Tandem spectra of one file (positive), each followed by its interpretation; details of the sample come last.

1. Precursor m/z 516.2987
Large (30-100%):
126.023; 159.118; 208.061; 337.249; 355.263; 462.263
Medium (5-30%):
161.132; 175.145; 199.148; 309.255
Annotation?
Ion C26H46NO7S+, likely [M+H]+ of C26H45NO7S; structure open. It comes off at 265 s.

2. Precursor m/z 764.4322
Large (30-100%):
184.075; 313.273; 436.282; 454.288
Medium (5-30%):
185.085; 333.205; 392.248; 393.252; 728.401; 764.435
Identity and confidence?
Formula: undetermined. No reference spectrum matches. It comes off at 406 s.

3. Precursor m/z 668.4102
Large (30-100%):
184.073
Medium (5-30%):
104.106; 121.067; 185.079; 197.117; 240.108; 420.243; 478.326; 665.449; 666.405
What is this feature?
Low-mass fragments fit 104.106 C5H14NO+. Formula: undetermined. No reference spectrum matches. It comes off at 408 s.

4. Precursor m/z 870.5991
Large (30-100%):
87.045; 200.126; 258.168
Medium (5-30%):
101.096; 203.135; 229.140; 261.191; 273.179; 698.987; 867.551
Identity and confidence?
Formula: undetermined. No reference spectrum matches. It comes off at 689 s.

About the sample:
Organism: Mus musculus
Mass spectrometer: maXis
Run details: health: healthy; method: extraction ethanol-water (9:1); C18 positive ESI; sex: female; extract: ethanol-water (9:1); genotype: germ free
Project: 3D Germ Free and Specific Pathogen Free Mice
